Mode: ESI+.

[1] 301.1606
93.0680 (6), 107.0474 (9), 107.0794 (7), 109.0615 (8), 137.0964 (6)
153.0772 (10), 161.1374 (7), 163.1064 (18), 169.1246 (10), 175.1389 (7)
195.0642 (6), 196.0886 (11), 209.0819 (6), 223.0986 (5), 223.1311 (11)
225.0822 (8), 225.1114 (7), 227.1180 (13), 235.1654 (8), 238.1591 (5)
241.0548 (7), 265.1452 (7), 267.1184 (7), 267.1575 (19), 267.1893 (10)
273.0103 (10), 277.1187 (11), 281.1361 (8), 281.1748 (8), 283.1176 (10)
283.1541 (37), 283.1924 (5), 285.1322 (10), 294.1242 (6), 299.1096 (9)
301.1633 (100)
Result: Precursor loses H2O to 283.1541. Small ions: 163.1064 C6H15N2O3+. RT 203 s.

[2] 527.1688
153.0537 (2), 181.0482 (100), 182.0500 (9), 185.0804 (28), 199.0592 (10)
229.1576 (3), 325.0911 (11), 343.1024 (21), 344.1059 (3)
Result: [M+H]+ of C24H30O13; a weak lead is COc1cc(C(=O)OCC2OC(Oc3cc(OC)c(OC)c(OC)c3)C(O)C(O)C2O)cc(OC)c1O or something close to it. Likely class: Tannins. (p = 0.53). RT 207 s.
Peak formulas, by exact mass: 343.1024 C15H19O9+; 325.0911 C15H17O8+; 199.0592 C9H11O5+; 185.0804 C9H13O4+; 181.0482 C9H9O4+
Chance of each structure for C24H30O13 [M+H]+: COc1cc(C(=O)OCC2OC(Oc3cc(OC)c(OC)c(OC)c3)C(O)C(O)C2O)cc(OC)c1O, p=0.12; COc1cc(OC)c(OC2OC(COC(=O)c3cc(OC)c(O)c(OC)c3)C(O)C(O)C2O)c(OC)c1 (in silico), p=0.04; none of these, p=0.84

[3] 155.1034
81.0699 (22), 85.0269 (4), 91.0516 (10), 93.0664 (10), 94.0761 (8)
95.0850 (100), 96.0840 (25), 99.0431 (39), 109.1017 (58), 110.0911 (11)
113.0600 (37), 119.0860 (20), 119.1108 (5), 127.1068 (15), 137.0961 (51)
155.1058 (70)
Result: Precursor loses C4H8 to 99.0431. RT 223 s.

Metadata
Source: Mus musculus
Instrument: maXis
Preparation in this study: Mouse samples and SA113 culture extracts (EtOAc/CHCl3 or MeOH) analysed by LC-MS on a maXis qTOF instrument.
Sample metadata: group: G1
Data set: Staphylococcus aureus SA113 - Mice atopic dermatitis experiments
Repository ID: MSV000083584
